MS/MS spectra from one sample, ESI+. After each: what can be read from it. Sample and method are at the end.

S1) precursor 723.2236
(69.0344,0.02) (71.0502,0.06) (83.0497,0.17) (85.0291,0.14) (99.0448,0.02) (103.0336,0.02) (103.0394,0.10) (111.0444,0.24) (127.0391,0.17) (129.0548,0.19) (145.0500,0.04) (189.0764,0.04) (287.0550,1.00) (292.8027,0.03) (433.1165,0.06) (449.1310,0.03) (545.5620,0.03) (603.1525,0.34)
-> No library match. Formula: undetermined. Fragments with one fitting formula: 129.0548 C6H9O3+, 127.0391 C6H7O3+, 111.0444 C6H7O2+, 103.0394 C4H7O3+. Eluted at 4.9 min.

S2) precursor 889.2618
(70.0600,0.02) (73.0291,0.05) [C3H5O2+] (85.0208,0.02) (85.0290,0.16) [C4H5O2+] (97.0289,0.08) [C5H5O2+] (115.0392,0.07) [C5H7O3+] (127.0393,0.06) [C6H7O3+] (133.0496,0.07) [C5H9O4+] (145.0498,0.07) [C6H9O4+] (248.8713,0.03) (287.0548,1.00) [C15H11O6+] (383.0747,0.03) (419.0952,0.06) (433.1092,0.12) (554.2286,0.03) (690.2429,0.03)
-> [M+H]+ of C38H48O24; a weak lead is CC1OC(OCC2OC(Oc3c(-c4ccc(O)cc4)oc4cc(OC5OC(CO)C(O)C(O)C5O)cc(O)c4c3=O)C(OC3OCC(O)C(O)C3O)C(O)C2O)C(O)C(O)C1O or something close to it. Class: Flavonoids. Eluted at 3.8 min.

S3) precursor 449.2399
(54.9989,0.01) (69.0707,0.04) [C5H9+] (72.0816,0.03) [C4H10N+] (85.0290,0.01) (121.1009,0.01) (154.0977,0.02) [C7H12N3O+] (171.1244,0.10) [C7H15N4O+] (192.1022,0.03) [C11H14NO2+] (225.1349,0.03) [C10H17N4O2+] (239.1861,0.03) [C12H23N4O+] (244.1298,0.04) [C10H18N3O4+] (251.1632,0.01) (261.1559,0.21) [C10H21N4O4+] (287.0555,0.02) (291.1450,0.09) [C14H19N4O3+] (303.0503,0.04) (316.3219,0.01) (329.2184,0.21) [C15H29N4O4+] (345.1543,0.07) (359.2070,0.09) (363.1646,0.01) (364.1490,0.01) (381.1767,0.40) [C17H25N4O6+ (loss of C5H8)] (394.4563,0.01) (413.2192,0.02) [C22H29N4O4+ (loss of 2 H2O)] (449.2396,1.00) [C22H33N4O6+ (precursor)]
-> Ion formula probably C22H33N4O6+. Eluted at 4.9 min.

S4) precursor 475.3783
(81.0704,0.21) [C6H9+] (95.0860,0.39) [C7H11+] (107.0859,0.29) [C8H11+] (109.1016,0.48) [C8H13+] (111.0808,0.44) [C7H11O+] (121.1014,0.48) [C9H13+] (123.1171,0.22) [C9H15+] (133.1014,0.29) [C10H13+] (135.1169,0.37) [C10H15+] (147.1169,0.39) [C11H15+] (149.1326,0.41) [C11H17+] (159.1168,0.28) [C12H15+] (161.1325,0.43) [C12H17+] (163.1482,0.21) [C12H19+] (175.1481,0.25) [C13H19+] (187.1482,0.20) [C14H19+] (189.1638,0.44) [C14H21+] (201.1639,0.30) [C15H21+] (203.1796,0.42) [C15H23+] (205.1585,0.23) [C14H21O+] (207.1744,0.56) [C14H23O+] (215.1794,0.36) [C16H23+] (219.1744,0.24) [C15H23O+] (341.2844,0.35) [C24H37O+] (367.2994,1.00) (385.3097,0.65) [C26H41O2+ (loss of C4H10O2)] (439.3574,0.31) [C30H47O2+ (loss of 2 H2O)] (457.3689,0.22) [C30H49O3+ (loss of H2O)]
-> Ion formula C30H51O4+; adduct and structure open. Eluted at 5.6 min.

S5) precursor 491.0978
(85.0289,0.05) [C4H5O2+] (105.0186,0.04) [C3H5O4+] (109.0289,0.03) (111.0080,0.08) [C5H3O3+] (127.0389,0.06) [C6H7O3+] (145.0497,0.03) (163.0390,0.59) [C9H7O3+] (167.0704,0.03) (179.1069,0.03) (203.0339,0.96) [C11H7O4+] (205.0136,0.05) (205.0496,0.18) [C11H9O4+] (207.1016,0.04) (208.1049,0.04) (213.0553,0.06) [C13H9O3+] (223.0240,0.04) [C10H7O6+] (226.1155,0.03) (227.0335,0.05) [C13H7O4+] (241.0498,0.20) [C14H9O4+] (243.0651,0.06) [C14H11O4+] (245.0450,0.04) (269.0443,0.12) [C15H9O5+] (271.0247,0.04) (287.0561,0.07) [C15H11O6+] (337.0701,0.03) (365.0656,1.00) [C20H13O7+] (381.0964,0.11) (491.0995,0.12) [C26H19O10+ (precursor)]
-> Ion formula probably C26H19O10+. Eluted at 5.0 min.
Possible structures for C26H18O10 [M+H]+ (probability): Hypholomine B, O=c1cc(O)cc(C2c3c(cc(C=Cc4ccc(O)c(O)c4)oc3=O)OC2c2ccc(O)c(O)c2)o1 (21%); O=c1cc(O)cc(C=Cc2cc(O)c(O)cc2-c2c(O)cc(C=Cc3ccc(O)c(O)c3)oc2=O)o1 (17%); none of these (62%)

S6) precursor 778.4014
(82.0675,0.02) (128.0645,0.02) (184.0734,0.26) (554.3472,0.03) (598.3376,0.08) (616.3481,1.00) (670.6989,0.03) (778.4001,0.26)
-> Ion formula probably C37H62NO16+. What was isolated is the M+2 isotope of that ion. Eluted at 5.6 min.

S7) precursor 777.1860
(317.0845,0.04) [C11H18NaO9+] (329.0854,0.04) (399.1260,0.13) [C16H24NaO10+] (401.1033,0.05) [C24H17O6+] (443.1176,0.04) (461.1265,1.00) [C17H26NaO13+] (777.1837,0.49) [C33H38NaO20+ (precursor)]
-> [M+Na]+ of C33H38O20; a weak lead is COc1cc(O)c2c(=O)c(OC3OC(COC(=O)CC(C)(O)CC(=O)O)C(O)C(O)C3OC3OCC(O)(CO)C3O)c(-c3ccc(O)c(O)c3)oc2c1 or something close to it. Eluted at 4.7 min.
Possible structures for C33H38O20 [M+Na]+ (probability): COc1cc(O)c2c(=O)c(OC3OC(COC(=O)CC(C)(O)CC(=O)O)C(O)C(O)C3OC3OCC(O)(CO)C3O)c(-c3ccc(O)c(O)c3)oc2c1 (21%); none of these (79%)

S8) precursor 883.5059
(69.0341,0.12) [C4H5O+] (81.0341,0.11) [C5H5O+] (85.0289,0.38) [C4H5O2+] (95.0860,0.12) [C7H11+] (97.0289,0.17) [C5H5O2+] (103.0397,0.11) [C4H7O3+] (107.0860,0.10) [C8H11+] (109.0287,0.59) [C6H5O2+] (121.1015,0.12) [C9H13+] (127.0392,0.82) [C6H7O3+] (145.0493,0.25) [C6H9O4+] (149.1332,0.11) [C11H17+] (161.1321,0.12) [C12H17+] (169.0493,0.35) [C8H9O4+] (187.0602,0.72) [C8H11O5+] (187.1481,0.10) [C14H19+] (189.1639,0.18) [C14H21+] (201.1642,0.12) [C15H21+] (203.1803,0.10) [C15H23+] (205.0709,1.00) [C8H13O6+] (215.1797,0.12) [C16H23+] (229.0705,0.11) [C10H13O6+] (247.0818,0.16) [C10H15O7+] (367.2986,0.26) (385.3087,0.11) (421.3449,0.11) (439.3578,0.33) [C30H47O2+] (457.3662,0.09)
-> Likely formula C46H74O16 ([M+H]+, ion C46H75O16+). Eluted at 5.8 min.

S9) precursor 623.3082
(167.0700,0.04) [C9H11O3+] (408.1920,0.03) (529.2781,0.03) (531.2557,0.02) (547.2913,0.02) (549.2708,0.14) [C29H41O10+ (loss of C3H6O2)] (557.2798,0.02) (575.2867,0.23) [C31H43O10+ (loss of CH4O2)] (577.3036,0.01) (579.2819,0.07) [C30H43O11+ (loss of C2H4O)] (593.2970,0.57) [C31H45O11+ (loss of CH2O)] (605.2973,0.06) [C32H45O11+ (loss of H2O)] (623.3075,1.00) [C32H47O12+ (precursor)]
-> Ion formula probably C32H47O12+. This scan alone may not settle the call. Eluted at 5.5 min.

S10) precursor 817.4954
(85.0290,0.23) [C4H5O2+] (95.0865,0.11) [C7H11+] (109.1016,0.10) [C8H13+] (127.0393,0.15) [C6H7O3+] (145.0493,0.35) [C6H9O4+] (145.1015,0.10) [C11H13+] (147.1166,0.13) [C11H15+] (149.1324,0.27) [C11H17+] (161.1326,0.16) [C12H17+] (163.1486,0.16) [C12H19+] (165.1278,0.10) [C11H17O+] (187.1481,0.17) [C14H19+] (189.1640,0.22) [C14H21+] (201.1642,0.23) [C15H21+] (203.1799,0.16) [C15H23+] (205.1588,0.21) [C14H21O+] (207.1745,0.11) [C14H23O+] (215.1793,0.14) [C16H23+] (219.1756,0.12) (323.2734,0.11) [C24H35+] (341.2844,0.16) [C24H37O+] (349.2888,0.25) [C26H37+] (355.2992,0.12) [C25H39O+] (367.2998,1.00) [C26H39O+] (385.3094,0.43) [C26H41O2+] (421.3478,0.12) [C30H45O+] (439.3577,0.21) [C30H47O2+] (457.3695,0.15)
-> Likely formula C42H72O15 ([M+H]+, ion C42H73O15+). Eluted at 5.0 min.
Possible structures for C42H72O15 [M+H]+ (probability): Momorcharaside A, CC(C(O)C(O)C(O)C(C)(C)O)C1CCC2(C)C3CC=C4C(CCC(OC5OC(COC6OC(CO)C(O)C(O)C6O)C(O)C(O)C5O)C4(C)C)C3(C)CCC12C (31%); CC(CC(O)C(O)C(C)(C)O)C1CCC2(C)C3C(O)C=C4C(CCC(OC5OC(COC6OC(CO)C(O)C(O)C6O)C(O)C(O)C5O)C4(C)C)C3(C)CCC12C (4%); none of these (65%)

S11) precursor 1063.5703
(81.0341,0.08) [C5H5O+] (85.0290,0.24) [C4H5O2+] (97.0288,0.05) [C5H5O2+] (103.0393,0.05) [C4H7O3+] (109.0288,0.29) [C6H5O2+] (121.1022,0.05) [C9H13+] (127.0392,0.45) [C6H7O3+] (145.0498,0.19) [C6H9O4+] (149.1326,0.07) [C11H17+] (161.1331,0.06) [C12H17+] (169.0498,0.21) [C8H9O4+] (187.0603,0.51) [C8H11O5+] (187.1503,0.05) (189.1642,0.06) [C14H21+] (203.1802,0.06) [C15H23+] (205.0706,1.00) [C8H13O6+] (205.1591,0.09) [C14H21O+] (207.1749,0.05) [C14H23O+] (247.0824,0.05) [C10H15O7+] (295.0800,0.05) (341.2839,0.06) [C24H37O+] (367.2979,0.29) (373.1165,0.06) (385.3094,0.20) [C26H41O2+] (391.1244,0.09) [C16H23O11+] (439.3545,0.18) (457.3676,0.07) [C30H49O3+] (643.4246,0.05)
-> Ion formula probably C52H87O22+. Eluted at 5.5 min.

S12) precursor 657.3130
(166.0865,0.24) [C9H12NO2+] (183.1128,0.20) [C9H15N2O2+] (245.0927,0.09) [C13H13N2O3+] (248.0922,0.10) [C13H14NO4+] (263.1025,0.60) [C13H15N2O4+] (279.1341,0.15) [C14H19N2O4+] (281.1498,0.10) [C14H21N2O4+] (289.1192,0.17) [C15H17N2O4+] (307.1288,0.39) [C15H19N2O5+] (400.1866,0.14) [C21H26N3O5+] (402.2029,0.14) [C21H28N3O5+] (418.1968,0.19) [C21H28N3O6+] (428.1811,0.62) [C22H26N3O6+] (430.1964,0.14) [C22H28N3O6+] (454.1974,0.20) [C24H28N3O6+] (462.2245,0.14) [C23H32N3O7+] (474.2232,0.45) [C24H32N3O7+] (519.2608,0.10) (537.2704,0.11) (563.2866,0.13) (565.2657,0.50) [C30H37N4O7+ (loss of C3H8O3)] (583.2753,0.14) [C30H39N4O8+ (loss of C3H6O2)] (591.2817,0.26) [C32H39N4O7+ (loss of CH6O3)] (593.2975,0.10) [C32H41N4O7+ (loss of CH2O2 + H2O)] (595.2756,0.31) [C31H39N4O8+ (loss of C2H6O2)] (609.2917,1.00) [C32H41N4O8+ (loss of CH4O2)] (627.3021,0.65) [C32H43N4O9+ (loss of CH2O)] (639.3020,0.51) [C33H43N4O9+ (loss of H2O)]
-> Likely formula C33H44N4O10 ([M+H]+, ion C33H45N4O10+). Eluted at 4.4 min.

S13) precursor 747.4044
(72.0816,0.55) [C4H10N+] (86.0970,0.44) [C5H12N+] (185.1650,0.31) [C10H21N2O+] (187.1079,0.12) [C8H15N2O3+] (205.0971,0.25) [C11H13N2O2+] (213.1599,0.35) [C11H21N2O2+] (226.1186,0.95) [C10H16N3O3+] (244.1291,1.00) [C10H18N3O4+] (267.2069,0.07) [C15H27N2O2+] (282.1805,0.10) (292.1288,0.45) [C14H18N3O4+] (298.1774,0.11) [C15H20N7+] (300.1905,0.08) (312.1929,0.07) (315.2029,0.07) [C14H27N4O4+] (325.1859,0.21) [C14H29O8+] (329.2181,0.26) [C15H29N4O4+] (339.2038,0.28) (343.1987,0.22) (357.2133,0.83) (381.2497,0.12) (391.1990,0.09) (410.2798,0.08) [C25H36N3O2+] (411.2601,0.12) (428.2870,0.26) (438.2710,0.51) (456.2808,0.47) (504.2770,0.08) [C20H38N7O8+]
-> Ion formula probably C35H55N8O10+. Eluted at 5.2 min.
Possible structures for C35H54N8O10 [M+H]+ (probability): CCC(C)C(N)C(=O)NC(C(=O)NC(CC(N)=O)C(=O)N1CCCC1C(=O)NC(CCC(N)=O)C(=O)NC(Cc1ccc(O)cc1)C(=O)O)C(C)CC (4%); CC(C)CC(N)C(=O)NC(Cc1ccc(O)cc1)C(=O)NC(CCC(N)=O)C(=O)NC(C(=O)N1CCCC1C(=O)NC(CCC(N)=O)C(=O)O)C(C)C (in silico) (4%); CCC(C)C(NC(=O)C(N)C(C)C)C(=O)NC(CO)C(=O)NC(CC(=O)O)C(=O)NC(CCCCN)C(=O)NC(Cc1c[nH]c2ccccc12)C(=O)O (in silico) (3%); none of these (89%)

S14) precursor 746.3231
(85.0289,0.03) (137.0596,0.02) (145.0495,0.03) (151.0752,0.04) (161.0595,0.03) (163.0753,0.23) [C10H11O2+] (167.0702,0.69) [C9H11O3+] (177.0906,0.06) [C11H13O2+] (179.0703,0.07) [C10H11O3+] (181.0857,0.04) [C10H13O3+] (193.0860,0.34) [C11H13O3+] (233.1182,0.03) (323.1269,0.04) (355.1536,0.25) [C21H23O5+] (387.1798,0.24) [C22H27O6+] (405.1906,1.00) [C22H29O7+]
-> Ion formula probably C34H52NO17+. Eluted at 4.4 min.

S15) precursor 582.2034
(97.0289,1.00) [C5H5O2+] (121.0285,0.12) [C7H5O2+] (151.0394,0.03) (217.0498,0.23) [C12H9O4+] (235.0606,0.12) [C12H11O5+] (253.0703,0.20) [C12H13O6+] (313.0700,0.02) (367.1010,0.11) (385.1127,0.02)
-> Ion formula probably C23H36NO16+. Eluted at 4.0 min.

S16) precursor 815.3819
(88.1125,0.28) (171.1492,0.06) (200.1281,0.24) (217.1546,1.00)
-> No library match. Formula: undetermined. Fragments with one fitting formula: 171.1492 C9H19N2O+, 88.1125 C5H14N+. Eluted at 3.8 min.

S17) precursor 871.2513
(85.0289,0.06) [C4H5O2+] (97.0288,0.05) [C5H5O2+] (103.0394,0.06) [C4H7O3+] (109.0286,0.02) (127.0391,0.15) [C6H7O3+] (145.0495,0.09) [C6H9O4+] (163.0603,0.05) [C6H11O5+] (287.0548,1.00) [C15H11O6+] (433.1127,0.11) [C21H21O10+]
-> Ion formula probably C38H47O23+. Class: Flavonoids. Eluted at 4.1 min.

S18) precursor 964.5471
(85.0291,0.15) [C4H5O2+] (95.0861,0.10) [C7H11+] (97.0291,0.12) [C5H5O2+] (115.0394,0.13) [C5H7O3+] (121.1018,0.09) [C9H13+] (127.0393,0.10) [C6H7O3+] (145.0494,0.19) [C6H9O4+] (147.1170,0.15) [C11H15+] (149.1323,0.09) [C11H17+] (161.1322,0.12) [C12H17+] (163.0600,0.08) [C6H11O5+] (165.1277,0.09) [C11H17O+] (175.1484,0.11) [C13H19+] (187.1482,0.12) [C14H19+] (201.1644,0.13) [C15H21+] (205.1591,0.11) [C14H21O+] (217.1590,0.10) [C15H21O+] (311.2365,0.11) [C22H31O+] (321.2570,0.11) [C24H33+] (337.2887,0.11) [C25H37+] (339.2686,0.15) [C24H35O+] (347.2741,0.18) [C26H35+] (365.2838,1.00) [C26H37O+] (383.2943,0.83) [C26H39O2+] (401.3052,0.24) [C26H41O3+] (419.3327,0.12) (437.3421,0.38) [C30H45O2+] (455.3536,0.25) [C30H47O3+]
-> Ion formula probably C47H82NO19+. Eluted at 5.3 min.

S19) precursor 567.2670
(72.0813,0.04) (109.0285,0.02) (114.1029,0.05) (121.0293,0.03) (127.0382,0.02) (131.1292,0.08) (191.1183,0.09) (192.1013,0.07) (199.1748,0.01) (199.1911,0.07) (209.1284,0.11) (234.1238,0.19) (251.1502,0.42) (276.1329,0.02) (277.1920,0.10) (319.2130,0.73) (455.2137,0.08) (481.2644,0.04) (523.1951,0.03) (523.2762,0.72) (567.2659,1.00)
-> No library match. Formula: undetermined. Mass differences fit CO2 to 523.2762. Fragments with one fitting formula: 131.1292 C5H15N4+, 114.1029 C5H12N3+. Eluted at 4.5 min.

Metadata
Species: Asplenium musifolium
Instrument: Orbitrap Fusion
Sample: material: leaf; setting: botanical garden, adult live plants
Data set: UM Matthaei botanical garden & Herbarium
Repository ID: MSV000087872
